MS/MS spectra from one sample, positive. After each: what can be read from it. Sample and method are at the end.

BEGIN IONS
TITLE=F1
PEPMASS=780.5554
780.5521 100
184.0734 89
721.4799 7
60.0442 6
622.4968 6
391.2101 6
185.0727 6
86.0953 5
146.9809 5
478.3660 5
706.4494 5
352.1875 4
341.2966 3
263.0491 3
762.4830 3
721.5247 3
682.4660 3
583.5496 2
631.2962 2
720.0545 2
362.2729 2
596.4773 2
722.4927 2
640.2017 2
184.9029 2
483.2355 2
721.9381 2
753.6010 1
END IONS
Ion C44H79NO8P+, likely [M+H]+ of C44H78NO8P; structure open. Observed at 8.2 min.
Peaks:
  60.0442 = C2H6NO+
  86.0953 = C5H12N+
  184.0734 = C5H15NO4P+
  352.1875 = C15H31NO6P+
  478.3660 = C25H53NO5P+
  622.4968 = C37H69NO4P+
  721.4799 = C41H70O8P+
  780.5521 = C44H79NO8P+ precursor

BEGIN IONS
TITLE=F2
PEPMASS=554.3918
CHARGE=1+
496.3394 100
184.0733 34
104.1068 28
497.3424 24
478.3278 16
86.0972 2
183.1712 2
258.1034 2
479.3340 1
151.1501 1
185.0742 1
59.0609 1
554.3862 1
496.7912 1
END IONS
Ion C26H57N3O7P+, likely [M+NH4]+ of C26H53N2O7P; structure open. Observed at 8.3 min.
Peaks:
  104.1068 = C5H14NO+
  184.0733 = C5H15NO4P+
  478.3278 = C24H49NO6P+
  496.3394 = C24H51NO7P+
  554.3862 = C26H57N3O7P+ precursor

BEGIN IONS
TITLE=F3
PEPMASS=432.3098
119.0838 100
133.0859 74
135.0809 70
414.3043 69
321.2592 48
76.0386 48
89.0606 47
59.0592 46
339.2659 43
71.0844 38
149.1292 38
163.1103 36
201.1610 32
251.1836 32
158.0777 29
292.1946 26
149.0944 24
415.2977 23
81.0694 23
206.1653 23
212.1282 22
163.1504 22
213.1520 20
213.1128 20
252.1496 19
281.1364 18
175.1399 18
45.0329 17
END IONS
Composition C26H42NO4+; not identified further. Observed at 8.3 min.

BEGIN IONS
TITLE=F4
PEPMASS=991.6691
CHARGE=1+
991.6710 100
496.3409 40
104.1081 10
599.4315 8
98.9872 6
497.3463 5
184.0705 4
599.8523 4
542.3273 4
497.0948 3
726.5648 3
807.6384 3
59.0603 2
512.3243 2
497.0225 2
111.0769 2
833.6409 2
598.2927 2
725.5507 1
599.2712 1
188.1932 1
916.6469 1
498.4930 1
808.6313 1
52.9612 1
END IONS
Tentative composition C48H101N2O14P2+. Observed at 8.3 min.
Peaks:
  59.0603 = C2H7N2+
  512.3243 = C24H52NO6P2+
  599.4315 = C29H65N2O6P2+
  726.5648 = C38H81NO9P+
  991.6710 = C48H101N2O14P2+ precursor

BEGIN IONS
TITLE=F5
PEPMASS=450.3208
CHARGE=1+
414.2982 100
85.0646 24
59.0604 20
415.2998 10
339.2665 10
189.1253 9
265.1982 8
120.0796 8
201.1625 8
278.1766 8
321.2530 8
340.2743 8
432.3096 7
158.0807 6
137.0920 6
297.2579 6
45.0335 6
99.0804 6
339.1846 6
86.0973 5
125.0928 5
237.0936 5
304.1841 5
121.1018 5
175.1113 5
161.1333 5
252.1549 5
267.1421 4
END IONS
Tentatively glycodeoxycholic acid, CC(CCC(=O)NCC(=O)O)C1CCC2C3CCC4CC(O)CCC4(C)C3CC(O)C12C (C26H43NO5, [M+H]+). Likely class: Steroids and steroid derivatives. Observed at 8.5 min.
Candidates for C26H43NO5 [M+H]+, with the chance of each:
  glycodeoxycholic acid, CC(CCC(=O)NCC(=O)O)C1CCC2C3CCC4CC(O)CCC4(C)C3CC(O)C12C, p=0.58
  CC(CCC(=O)OC(=O)CN)C1CCC2C3C(O)CC4CC(O)CCC4(C)C3CCC12C, p=0.05
  Glycohyodeoxycholic acid, CC(CCC(=O)NCC(=O)O)C1CCC2C3CC(O)C4CC(O)CCC4(C)C3CCC12C, p=0.03
  none of these, p=0.34
Peaks:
  45.0335 = C2H5O+
  85.0646 = C5H9O+
  86.0973 = C5H12N+
  99.0804 = C6H11O+
  120.0796 = C8H10N+
  121.1018 = C9H13+
  158.0807 = C7H12NO3+
  175.1113 = C12H15O+
  201.1625 = C15H21+
  297.2579 = C22H33+
  339.2665 = C24H35O+
  414.2982 = C26H40NO3+
  432.3096 = C26H42NO4+

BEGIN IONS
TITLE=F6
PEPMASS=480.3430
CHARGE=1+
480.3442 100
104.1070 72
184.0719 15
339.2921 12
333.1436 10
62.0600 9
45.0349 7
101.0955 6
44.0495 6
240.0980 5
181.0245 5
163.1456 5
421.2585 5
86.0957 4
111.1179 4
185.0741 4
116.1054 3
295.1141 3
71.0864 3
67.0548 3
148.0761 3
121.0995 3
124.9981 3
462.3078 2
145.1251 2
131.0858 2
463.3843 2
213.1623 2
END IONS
Ion C24H51NO6P+, likely [M+H]+ of C24H50NO6P; structure open. Observed at 8.6 min.
Peaks:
  44.0495 = C2H6N+
  62.0600 = C2H8NO+
  71.0864 = C5H11+
  86.0957 = C5H12N+
  101.0955 = C6H13O+
  104.1070 = C5H14NO+
  240.0980 = C8H19NO5P+
  480.3442 = C24H51NO6P+ precursor

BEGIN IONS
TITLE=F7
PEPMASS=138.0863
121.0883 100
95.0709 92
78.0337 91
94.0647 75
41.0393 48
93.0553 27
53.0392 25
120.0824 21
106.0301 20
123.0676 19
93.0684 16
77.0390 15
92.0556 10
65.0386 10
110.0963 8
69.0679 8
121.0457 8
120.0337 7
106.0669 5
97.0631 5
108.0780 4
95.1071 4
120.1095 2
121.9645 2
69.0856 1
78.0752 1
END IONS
By mass alone: 93.0553 C3H9O3+. Observed at 8.7 min.

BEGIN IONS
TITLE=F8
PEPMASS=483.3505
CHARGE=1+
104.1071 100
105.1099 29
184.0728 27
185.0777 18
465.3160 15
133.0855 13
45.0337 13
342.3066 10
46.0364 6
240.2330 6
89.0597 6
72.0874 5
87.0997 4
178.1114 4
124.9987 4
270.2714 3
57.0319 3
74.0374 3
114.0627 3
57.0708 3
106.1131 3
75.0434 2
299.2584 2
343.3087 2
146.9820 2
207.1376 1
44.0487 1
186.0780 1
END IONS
By mass alone: 104.1071 C5H14NO+, 89.0597 C4H9O2+, 45.0337 C2H5O+. Observed at 8.8 min.

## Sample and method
Organism or sample type: Homo sapiens
Acquired on: 6545 Q-TOF LC/MS
Study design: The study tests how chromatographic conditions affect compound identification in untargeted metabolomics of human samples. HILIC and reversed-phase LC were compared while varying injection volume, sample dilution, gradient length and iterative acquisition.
Sample: dose: 10 uL injection
Title: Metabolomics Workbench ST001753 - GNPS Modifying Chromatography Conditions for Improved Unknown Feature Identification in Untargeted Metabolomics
